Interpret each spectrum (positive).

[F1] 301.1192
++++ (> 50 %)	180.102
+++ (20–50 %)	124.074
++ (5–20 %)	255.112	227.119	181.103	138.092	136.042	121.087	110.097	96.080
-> Small ions: 110.097 C7H12N+, 96.080 C6H10N+. No formula scored well. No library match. RT = 3.8 min

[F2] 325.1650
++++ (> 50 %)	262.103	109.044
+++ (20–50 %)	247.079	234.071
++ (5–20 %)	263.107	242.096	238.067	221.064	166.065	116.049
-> Small ions: 116.049 C8H6N+. No formula scored well. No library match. RT = 4.1 min

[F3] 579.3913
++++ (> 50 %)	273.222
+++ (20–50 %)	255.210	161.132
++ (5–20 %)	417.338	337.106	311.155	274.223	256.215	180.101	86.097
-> Neutral losses: C6H10O5 to 417.338. Small ions: 161.132 C12H17+, 86.097 C5H12N+. No formula scored well. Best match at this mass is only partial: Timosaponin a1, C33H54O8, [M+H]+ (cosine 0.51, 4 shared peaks). RT = 4.1 min

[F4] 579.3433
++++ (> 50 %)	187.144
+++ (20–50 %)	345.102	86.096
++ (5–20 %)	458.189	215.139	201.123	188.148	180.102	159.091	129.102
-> Small ions: 159.091 C10H11N2+, 129.102 C6H13N2O+, 86.096 C5H12N+. Possible markers: 86.096 (leucine or isoleucine immonium). No formula scored well. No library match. RT = 3.7 min

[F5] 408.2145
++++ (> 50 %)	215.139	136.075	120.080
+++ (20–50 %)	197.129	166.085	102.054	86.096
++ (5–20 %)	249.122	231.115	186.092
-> Tentatively Glu-Leu-Phe, CC(C)CC(NC(=O)C(N)CCC(=O)O)C(=O)NC(Cc1ccccc1)C(=O)O or a related isomer (C20H29N3O6, [M+H]+). RT = 3.3 min.
Chance of each structure for C20H29N3O6 [M+H]+: Glu-Leu-Phe, CC(C)CC(NC(=O)C(N)CCC(=O)O)C(=O)NC(Cc1ccccc1)C(=O)O 0.58; Glu-Ile-Phe, CCC(C)C(NC(=O)C(N)CCC(=O)O)C(=O)NC(Cc1ccccc1)C(=O)O 0.09; something else 0.33
Peak formulas, by exact mass: m/z 86.096 C5H12N+; m/z 102.054 C4H8NO2+; m/z 120.080 C8H10N+; m/z 136.075 C8H10NO+; m/z 166.085 C9H12NO2+; m/z 186.092 C12H12NO+; m/z 197.129 C10H17N2O2+; m/z 215.139 C10H19N2O3+; m/z 231.115 C18H15+; m/z 249.122 C13H17N2O3+

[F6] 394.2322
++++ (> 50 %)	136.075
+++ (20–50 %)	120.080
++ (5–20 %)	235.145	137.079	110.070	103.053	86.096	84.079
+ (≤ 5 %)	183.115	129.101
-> Tentatively Tyr-Leu-Val, CC(C)CC(NC(=O)C(N)Cc1ccc(O)cc1)C(=O)NC(C(=O)O)C(C)C or a related isomer (C20H31N3O5, [M+H]+). RT = 3.1 min.
Peak formulas, by exact mass: m/z 86.096 C5H12N+; m/z 110.070 C5H8N3+; m/z 120.080 C8H10N+; m/z 129.101 C6H13N2O+; m/z 136.075 C8H10NO+

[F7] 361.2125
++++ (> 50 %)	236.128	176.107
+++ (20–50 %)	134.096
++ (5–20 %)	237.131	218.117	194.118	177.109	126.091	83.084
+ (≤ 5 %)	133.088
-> Small ions: 134.096 C9H12N+, 83.084 C6H11+. No formula scored well. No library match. RT = 4.3 min

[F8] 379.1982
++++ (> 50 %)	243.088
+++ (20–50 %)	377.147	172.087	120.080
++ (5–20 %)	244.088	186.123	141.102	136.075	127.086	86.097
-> Small ions: 141.102 C7H13N2O+, 127.086 C6H11N2O+, 120.080 C8H10N+. Possible markers: 120.080 (phenylalanine immonium). No formula scored well. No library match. RT = 2.9 min

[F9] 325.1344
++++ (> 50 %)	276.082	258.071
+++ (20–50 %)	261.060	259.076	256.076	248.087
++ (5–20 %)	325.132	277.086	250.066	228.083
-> [M+H]+ of C19H17FN2O2; best candidate, uncertain: CNCCCC1(c2ccc(F)cc2)OC(=O)c2cc(C#N)ccc21. RT = 4.0 min.
Chance of each structure for C19H17FN2O2 [M+H]+: CNCCCC1(c2ccc(F)cc2)OC(=O)c2cc(C#N)ccc21 0.55; something else 0.45
Peak formulas, by exact mass: m/z 248.087 C17H11FN+; m/z 250.066 C16H9FNO+; m/z 256.076 C15H11FNO2+; m/z 258.071 C18H9FN+; m/z 276.082 C18H11FNO+; m/z 325.132 C19H18FN2O2+ (precursor)

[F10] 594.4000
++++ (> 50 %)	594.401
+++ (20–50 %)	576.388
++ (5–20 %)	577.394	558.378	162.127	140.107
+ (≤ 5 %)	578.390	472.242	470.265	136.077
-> Ion C33H56NO8+, likely [M+H]+ of C33H55NO8; structure open. Class: Steroids and steroid derivatives. RT = 3.7 min.
Peak formulas, by exact mass: m/z 140.107 C8H14NO+; m/z 162.127 C11H16N+; m/z 558.378 C33H52NO6+; m/z 576.388 C33H54NO7+; m/z 594.401 C33H56NO8+ (precursor)

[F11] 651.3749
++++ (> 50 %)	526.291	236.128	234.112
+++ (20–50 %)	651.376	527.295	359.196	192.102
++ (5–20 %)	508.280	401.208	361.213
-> Tentative composition C36H51N4O7+. RT = 4.9 min.
Peak formulas, by exact mass: m/z 192.102 C11H14NO2+; m/z 234.112 C13H16NO3+; m/z 236.128 C13H18NO3+; m/z 359.196 C20H27N2O4+; m/z 651.376 C36H51N4O7+ (precursor)

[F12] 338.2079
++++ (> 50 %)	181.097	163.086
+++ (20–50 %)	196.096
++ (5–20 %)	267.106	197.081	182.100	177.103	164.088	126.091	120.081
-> Candidate ion formulas, none certain: C17H28N3O4+ (71% of fragment height). If right, neutral C17H27N3O4, [M+H]+. Assuming C17H28N3O4+: fragments: 197.081 C10H13O4+, 196.096 C10H14NO3+, 181.097 C9H13N2O2+, 177.103 C10H13N2O+, 163.086 C9H11N2O+, 126.091 C7H12NO+, 120.081 C8H10N+. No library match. RT = 3.2 min

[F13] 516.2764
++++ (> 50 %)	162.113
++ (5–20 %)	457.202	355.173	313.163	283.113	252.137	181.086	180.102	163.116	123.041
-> Neutral losses: C3H9N to 457.202. Small ions: 162.113 C7H16NO3+. No formula scored well. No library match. RT = 4.9 min

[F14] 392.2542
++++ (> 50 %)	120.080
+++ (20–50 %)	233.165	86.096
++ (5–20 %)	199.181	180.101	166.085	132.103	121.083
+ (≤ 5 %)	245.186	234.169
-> Tentatively Phe-Leu-Ile, CCC(C)C(NC(=O)C(CC(C)C)NC(=O)C(N)Cc1ccccc1)C(=O)O or a related isomer (C21H33N3O4, [M+H]+). Class: Polypeptides. RT = 3.8 min.
Peak formulas, by exact mass: m/z 86.096 C5H12N+; m/z 120.080 C8H10N+; m/z 166.085 C9H12NO2+; m/z 180.101 C10H14NO2+; m/z 233.165 C14H21N2O+; m/z 245.186 C12H25N2O3+

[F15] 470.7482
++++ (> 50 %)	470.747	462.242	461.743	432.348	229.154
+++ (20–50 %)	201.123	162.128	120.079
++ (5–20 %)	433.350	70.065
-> Small ions: 162.128 C11H16N+, 70.065 C4H8N+. Possible markers: 70.065 (proline immonium). No formula scored well. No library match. RT = 3.7 min

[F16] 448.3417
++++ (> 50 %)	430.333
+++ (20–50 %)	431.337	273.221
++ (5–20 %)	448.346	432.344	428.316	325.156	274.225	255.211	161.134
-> Ion formula C27H46NO4+; adduct and structure open. RT = 4.1 min

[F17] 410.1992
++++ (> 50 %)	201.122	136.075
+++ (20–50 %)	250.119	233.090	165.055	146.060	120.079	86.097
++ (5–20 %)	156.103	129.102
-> Small ions: 136.075 C8H10NO+. Possible markers: 136.075 (tyrosine immonium). No formula scored well. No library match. RT = 2.7 min

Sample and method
Sample origin: Homo sapiens
MS platform: maXis
Preparation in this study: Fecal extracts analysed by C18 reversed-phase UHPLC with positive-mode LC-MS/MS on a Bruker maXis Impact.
Time: post supplementation
Treatment: ketone supplementation with ketogenic diet
Material: feces
Method: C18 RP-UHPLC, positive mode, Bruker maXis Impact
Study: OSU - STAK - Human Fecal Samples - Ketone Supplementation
